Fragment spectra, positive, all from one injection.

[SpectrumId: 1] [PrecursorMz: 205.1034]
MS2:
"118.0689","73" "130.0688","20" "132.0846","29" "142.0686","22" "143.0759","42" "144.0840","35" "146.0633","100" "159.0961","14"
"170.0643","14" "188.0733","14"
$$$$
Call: Tentative formulas, best first: C8H17N2O2S+, score 0.57. If right, neutral C8H16N2O2S, [M+H]+. Under C8H17N2O2S+: main product ions: 170.0643 C8H12NOS+, 159.0961 C7H15N2S+, 146.0633 C6H12NOS+, 144.0840 C7H14NS+, 142.0686 C7H12NS+, 132.0846 C6H14NS+, 130.0688 C6H12NS+, 118.0689 C5H12NS+. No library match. Elutes at 121 s.

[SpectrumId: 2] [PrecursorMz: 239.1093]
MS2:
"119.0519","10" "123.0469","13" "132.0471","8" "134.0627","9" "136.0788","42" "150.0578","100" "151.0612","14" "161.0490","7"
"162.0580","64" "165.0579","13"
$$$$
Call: Tentative formulas, best first: C8H19N2O4S+, score 0.14. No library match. Elutes at 56 s.

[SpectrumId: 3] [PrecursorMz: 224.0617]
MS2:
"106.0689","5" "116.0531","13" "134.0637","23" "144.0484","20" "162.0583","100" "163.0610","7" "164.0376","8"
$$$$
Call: Tentative formulas, best first: C7H14NO5S+, score 0.19. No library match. Elutes at 56 s.

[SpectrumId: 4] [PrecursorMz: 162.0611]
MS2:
"89.0425","33"(C4H9S+ loss of C2H3NO2) "103.0579","23"(C5H11S+ loss of CHNO2) "106.0692","25"(C4H12NS+ loss of C2O2) "107.0530","57"(C4H11OS+ loss of C2HNO) "116.0528","100"(C5H10NS+ loss of CH2O2) "120.0850","21" "133.0557","33" "134.0636","77"(C5H12NOS+ loss of CO)
"144.0490","49"(C6H10NOS+ loss of H2O) "162.0583","42"(precursor)
$$$$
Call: Likely formula C6H11NO2S ([M+H]+, ion C6H12NO2S+). Elutes at 49 s.

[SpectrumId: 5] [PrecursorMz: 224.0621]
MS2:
"116.0531","12"(C5H10NS+) "134.0638","21"(C5H12NOS+ loss of C2H2O4) "144.0485","18"(C6H10NOS+ loss of CH4O4) "162.0584","100"(C6H12NO2S+ loss of CH2O3) "163.0624","6" "164.0377","7"(C5H10NO3S+ loss of C2H4O2)
$$$$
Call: Ion formula probably C7H14NO5S+. This ion alone may not settle the call. Elutes at 42 s.

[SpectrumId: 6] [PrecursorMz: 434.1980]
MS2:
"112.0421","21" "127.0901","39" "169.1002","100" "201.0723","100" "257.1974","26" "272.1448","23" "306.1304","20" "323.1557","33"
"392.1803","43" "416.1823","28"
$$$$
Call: Neutral losses: C6H10O5 to 272.1448. No confident formula. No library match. Elutes at 63 s.

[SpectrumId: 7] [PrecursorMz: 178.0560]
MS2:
"70.0708","24" "81.0394","7" "84.0858","10" "104.0546","7"(C4H10NS+ loss of C2H2O3) "109.0312","7"(C3H9O2S+ loss of C3H3NO) "132.0478","14"(C5H10NOS+ loss of CH2O2) "133.0556","6" "150.0585","100"(C5H12NO2S+ loss of CO)
"162.0578","7" "173.0025","8"
$$$$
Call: Likely formula C6H11NO3S ([M+H]+, ion C6H12NO3S+). Elutes at 43 s.
Ranked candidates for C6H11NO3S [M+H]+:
  N-formyl-l-methionine, CSCCC(NC=O)C(=O)O (11%)
  2-acetamido-4-sulfanylbutanoic acid, CC(=O)NC(CCS)C(=O)O (7%)
  something else (82%)

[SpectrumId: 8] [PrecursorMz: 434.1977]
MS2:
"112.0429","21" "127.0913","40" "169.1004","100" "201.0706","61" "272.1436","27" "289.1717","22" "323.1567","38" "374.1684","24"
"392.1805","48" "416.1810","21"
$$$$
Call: Neutral losses: C6H10O5 to 272.1436. No confident formula. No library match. Elutes at 62 s.

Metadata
Organism: Mus musculus
MS platform: impact
Preparation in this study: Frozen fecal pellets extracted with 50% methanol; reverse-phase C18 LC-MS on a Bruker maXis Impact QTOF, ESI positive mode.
Health: healthy
Method: LC-MS C18 positive ESI, maXis Impact
Time: day 14 post-infection
Treatment: uninfected control
Material: feces
Extract: 50% methanol
Latitude and longitude as deposited: 32.84 N, 117.26 W
Infection phase: post
Accession: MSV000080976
